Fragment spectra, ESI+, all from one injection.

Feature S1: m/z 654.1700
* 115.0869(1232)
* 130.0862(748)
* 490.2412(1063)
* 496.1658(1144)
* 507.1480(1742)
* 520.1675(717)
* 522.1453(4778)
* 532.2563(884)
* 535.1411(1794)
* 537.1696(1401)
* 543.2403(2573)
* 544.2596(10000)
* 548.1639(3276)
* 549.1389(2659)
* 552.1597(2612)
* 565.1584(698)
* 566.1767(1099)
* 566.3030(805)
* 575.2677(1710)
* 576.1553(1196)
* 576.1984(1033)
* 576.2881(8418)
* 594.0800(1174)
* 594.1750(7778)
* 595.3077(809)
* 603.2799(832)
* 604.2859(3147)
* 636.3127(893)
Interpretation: Small ions: 130.0862 C6H12NO2+, 115.0869 C5H11N2O+. Retention time: 21.1 min.

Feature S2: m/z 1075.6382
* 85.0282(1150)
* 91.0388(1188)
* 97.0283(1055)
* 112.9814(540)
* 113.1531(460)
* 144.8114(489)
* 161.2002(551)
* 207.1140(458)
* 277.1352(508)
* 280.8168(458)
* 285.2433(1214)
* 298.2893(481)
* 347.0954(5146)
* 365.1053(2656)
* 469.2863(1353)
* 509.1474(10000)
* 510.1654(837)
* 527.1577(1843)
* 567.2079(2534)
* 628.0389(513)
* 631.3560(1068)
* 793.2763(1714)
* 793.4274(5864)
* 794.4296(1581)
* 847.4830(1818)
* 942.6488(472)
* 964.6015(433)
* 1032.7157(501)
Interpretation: Small ions: 97.0283 C5H5O2+, 91.0388 C3H7O3+, 85.0282 C4H5O2+. Retention time: 22.5 min.

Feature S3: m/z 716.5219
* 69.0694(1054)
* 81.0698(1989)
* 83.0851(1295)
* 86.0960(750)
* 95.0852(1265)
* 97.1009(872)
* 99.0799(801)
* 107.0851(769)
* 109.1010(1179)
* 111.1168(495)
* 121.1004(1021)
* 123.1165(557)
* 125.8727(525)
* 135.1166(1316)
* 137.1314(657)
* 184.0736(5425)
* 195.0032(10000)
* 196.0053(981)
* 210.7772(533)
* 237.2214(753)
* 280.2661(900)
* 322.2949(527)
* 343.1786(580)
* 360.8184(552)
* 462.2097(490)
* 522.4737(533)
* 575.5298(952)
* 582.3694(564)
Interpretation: Ion formula probably C39H75NO8P+. Likely class: Glycerophospholipids. Retention time: 24.8 min.
Peak assignments: 69.0694 C5H9+; 81.0698 C6H9+; 83.0851 C6H11+; 86.0960 C5H12N+; 95.0852 C7H11+; 97.1009 C7H13+; 99.0799 C6H11O+; 107.0851 C8H11+; 109.1010 C8H13+; 111.1168 C8H15+; 121.1004 C9H13+; 123.1165 C9H15+; 135.1166 C10H15+; 184.0736 C5H15NO4P+; 237.2214 C16H29O+

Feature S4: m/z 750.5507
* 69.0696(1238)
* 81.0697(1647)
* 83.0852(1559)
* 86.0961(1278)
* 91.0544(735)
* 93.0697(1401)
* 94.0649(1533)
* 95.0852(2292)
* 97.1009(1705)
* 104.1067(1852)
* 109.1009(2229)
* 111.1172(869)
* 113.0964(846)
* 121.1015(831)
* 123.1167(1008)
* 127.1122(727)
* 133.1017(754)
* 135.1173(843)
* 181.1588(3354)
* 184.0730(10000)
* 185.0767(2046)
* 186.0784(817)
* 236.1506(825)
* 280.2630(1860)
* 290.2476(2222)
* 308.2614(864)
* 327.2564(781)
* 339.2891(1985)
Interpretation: Small ions: 135.1173 C10H15+, 127.1122 C8H15O+, 123.1167 C9H15+, 121.1015 C9H13+, 113.0964 C7H13O+, 111.1172 C8H15+, 109.1009 C8H13+, 104.1067 C5H14NO+, 97.1009 C7H13+, 95.0852 C7H11+, 94.0649 C6H8N+, 93.0697 C7H9+, 91.0544 C7H7+, 86.0961 C5H12N+, 83.0852 C6H11+, 81.0697 C6H9+, 69.0696 C5H9+. Retention time: 21.0 min.

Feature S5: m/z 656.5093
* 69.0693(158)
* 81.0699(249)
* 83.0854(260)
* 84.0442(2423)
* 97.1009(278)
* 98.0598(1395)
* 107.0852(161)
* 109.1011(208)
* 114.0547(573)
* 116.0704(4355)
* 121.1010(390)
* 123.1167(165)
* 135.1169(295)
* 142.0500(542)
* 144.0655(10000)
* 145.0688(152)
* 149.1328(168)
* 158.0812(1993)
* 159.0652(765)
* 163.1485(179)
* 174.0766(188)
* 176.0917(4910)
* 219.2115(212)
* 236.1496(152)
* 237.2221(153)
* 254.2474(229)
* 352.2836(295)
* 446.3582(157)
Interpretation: Tentative formulas, best first: C37H70NO8+ (98% of fragment height). Assuming C37H70NO8+: fragments: 176.0917 C7H14NO4+, 159.0652 C7H11O4+, 158.0812 C7H12NO3+, 144.0655 C6H10NO3+, 142.0500 C6H8NO3+, 116.0704 C5H10NO2+, 114.0547 C5H8NO2+, 98.0598 C5H8NO+, 84.0442 C4H6NO+. Retention time: 23.3 min.

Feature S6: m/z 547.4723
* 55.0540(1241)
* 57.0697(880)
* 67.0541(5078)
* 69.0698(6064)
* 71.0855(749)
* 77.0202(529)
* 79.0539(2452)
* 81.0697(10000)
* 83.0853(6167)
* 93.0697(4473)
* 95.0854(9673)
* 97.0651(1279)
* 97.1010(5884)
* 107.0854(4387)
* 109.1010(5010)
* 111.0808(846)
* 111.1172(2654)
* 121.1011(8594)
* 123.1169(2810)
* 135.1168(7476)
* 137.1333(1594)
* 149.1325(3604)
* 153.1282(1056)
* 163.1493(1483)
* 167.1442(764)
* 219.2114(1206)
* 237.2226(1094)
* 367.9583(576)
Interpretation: Ion formula probably C35H63O4+. Retention time: 24.3 min.
Peak assignments: 55.0540 C4H7+; 57.0697 C4H9+; 67.0541 C5H7+; 69.0698 C5H9+; 71.0855 C5H11+; 79.0539 C6H7+; 81.0697 C6H9+; 83.0853 C6H11+; 93.0697 C7H9+; 95.0854 C7H11+; 97.0651 C6H9O+; 97.1010 C7H13+; 107.0854 C8H11+; 109.1010 C8H13+; 111.0808 C7H11O+; 111.1172 C8H15+; 121.1011 C9H13+; 123.1169 C9H15+; 135.1168 C10H15+; 137.1333 C10H17+; 149.1325 C11H17+; 153.1282 C10H17O+; 219.2114 C16H27+

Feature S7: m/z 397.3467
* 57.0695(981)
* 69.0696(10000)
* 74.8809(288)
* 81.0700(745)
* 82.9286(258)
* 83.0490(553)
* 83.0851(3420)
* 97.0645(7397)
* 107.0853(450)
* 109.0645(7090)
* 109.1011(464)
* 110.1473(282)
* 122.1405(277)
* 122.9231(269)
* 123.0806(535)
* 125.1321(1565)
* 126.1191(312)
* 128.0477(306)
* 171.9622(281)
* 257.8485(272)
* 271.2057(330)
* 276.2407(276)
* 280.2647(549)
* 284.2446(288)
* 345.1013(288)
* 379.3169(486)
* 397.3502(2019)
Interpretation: [M+H]+ of C28H44O; a weak lead is CC(C)C(C)C=CC(C)C1CCC2C3CCC4=CC(=O)CCC4(C)C3CCC12C or something close to it. Likely class: Steroids and steroid derivatives. Retention time: 23.9 min.
Peak assignments: 57.0695 C4H9+; 69.0696 C5H9+; 81.0700 C6H9+; 83.0490 C5H7O+; 83.0851 C6H11+; 97.0645 C6H9O+; 107.0853 C8H11+; 109.0645 C7H9O+; 109.1011 C8H13+; 123.0806 C8H11O+; 125.1321 C9H17+; 397.3502 C28H45O+ precursor
Structure candidates for C28H44O [M+H]+, most likely first: CC(C)C(C)C=CC(C)C1CCC2C3CCC4=CC(=O)CCC4(C)C3CCC12C 0.31; CCC(C=CCC1CCC2C3CCC4=CC(=O)CCC4(C)C3CCC12C)C(C)C 0.07; CC(C)CC=CC(C)C1CCC2(C)C3CCC4=CC(=O)CCC4(C)C3CCC12C 0.05; C=C1CCC(=O)CC1=CCC1CCCC2(C)C(C(C)C=CC(C)C(C)C)CCC12 (in silico) 0.05; something else 0.52

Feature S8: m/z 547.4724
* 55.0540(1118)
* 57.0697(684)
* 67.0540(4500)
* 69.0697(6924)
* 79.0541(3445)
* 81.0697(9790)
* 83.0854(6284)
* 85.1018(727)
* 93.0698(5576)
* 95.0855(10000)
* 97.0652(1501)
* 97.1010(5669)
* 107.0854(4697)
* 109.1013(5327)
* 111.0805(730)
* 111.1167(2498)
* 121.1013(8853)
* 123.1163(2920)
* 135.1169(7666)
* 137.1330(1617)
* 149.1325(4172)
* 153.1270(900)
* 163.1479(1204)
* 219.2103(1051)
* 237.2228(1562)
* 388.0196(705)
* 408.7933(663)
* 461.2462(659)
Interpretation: Ion formula probably C35H63O4+. Retention time: 23.9 min.
Peak assignments: 55.0540 C4H7+; 57.0697 C4H9+; 67.0540 C5H7+; 69.0697 C5H9+; 79.0541 C6H7+; 81.0697 C6H9+; 83.0854 C6H11+; 85.1018 C6H13+; 93.0698 C7H9+; 95.0855 C7H11+; 97.0652 C6H9O+; 97.1010 C7H13+; 107.0854 C8H11+; 109.1013 C8H13+; 111.0805 C7H11O+; 111.1167 C8H15+; 121.1013 C9H13+; 123.1163 C9H15+; 135.1169 C10H15+; 137.1330 C10H17+; 149.1325 C11H17+; 153.1270 C10H17O+; 163.1479 C12H19+; 219.2103 C16H27+

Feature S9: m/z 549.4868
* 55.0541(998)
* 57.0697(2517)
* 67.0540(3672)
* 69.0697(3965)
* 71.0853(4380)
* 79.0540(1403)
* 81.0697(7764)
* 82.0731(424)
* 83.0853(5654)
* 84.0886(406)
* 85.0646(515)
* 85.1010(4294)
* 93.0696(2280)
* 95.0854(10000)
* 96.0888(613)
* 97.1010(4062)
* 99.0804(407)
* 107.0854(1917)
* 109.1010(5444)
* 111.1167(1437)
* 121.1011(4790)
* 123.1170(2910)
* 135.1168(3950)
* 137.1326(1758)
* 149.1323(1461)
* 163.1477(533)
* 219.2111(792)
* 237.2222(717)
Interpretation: C35H65O4+; most likely C35H66O5 as [M+H-H2O]+. No structure assigned. Likely class: Glycerolipids. Retention time: 21.8 min.
Peak assignments: 55.0541 C4H7+; 57.0697 C4H9+; 67.0540 C5H7+; 69.0697 C5H9+; 71.0853 C5H11+; 79.0540 C6H7+; 81.0697 C6H9+; 83.0853 C6H11+; 85.0646 C5H9O+; 85.1010 C6H13+; 93.0696 C7H9+; 95.0854 C7H11+; 97.1010 C7H13+; 99.0804 C6H11O+; 107.0854 C8H11+; 109.1010 C8H13+; 111.1167 C8H15+; 121.1011 C9H13+; 123.1170 C9H15+; 135.1168 C10H15+; 137.1326 C10H17+; 149.1323 C11H17+; 163.1477 C12H19+; 219.2111 C16H27+; 237.2222 C16H29O+

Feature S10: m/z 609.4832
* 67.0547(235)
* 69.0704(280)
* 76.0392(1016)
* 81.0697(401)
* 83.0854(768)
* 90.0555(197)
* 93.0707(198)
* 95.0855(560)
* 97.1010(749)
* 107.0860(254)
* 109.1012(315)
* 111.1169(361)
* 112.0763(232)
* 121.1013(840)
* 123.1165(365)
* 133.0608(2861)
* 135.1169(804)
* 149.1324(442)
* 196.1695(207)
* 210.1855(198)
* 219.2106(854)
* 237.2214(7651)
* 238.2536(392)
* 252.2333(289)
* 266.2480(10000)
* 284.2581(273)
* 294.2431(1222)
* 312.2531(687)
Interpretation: Ion formula probably C35H65N2O6+. Retention time: 23.0 min.
Peak assignments: 76.0392 C2H6NO2+; 81.0697 C6H9+; 83.0854 C6H11+; 95.0855 C7H11+; 97.1010 C7H13+; 121.1013 C9H13+; 133.0608 C4H9N2O3+; 135.1169 C10H15+; 149.1324 C11H17+; 219.2106 C16H27+; 237.2214 C16H29O+; 266.2480 C17H32NO+; 294.2431 C18H32NO2+; 312.2531 C18H34NO3+

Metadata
Source given for the study: environmental samples
MS platform: Q Exactive
Preparation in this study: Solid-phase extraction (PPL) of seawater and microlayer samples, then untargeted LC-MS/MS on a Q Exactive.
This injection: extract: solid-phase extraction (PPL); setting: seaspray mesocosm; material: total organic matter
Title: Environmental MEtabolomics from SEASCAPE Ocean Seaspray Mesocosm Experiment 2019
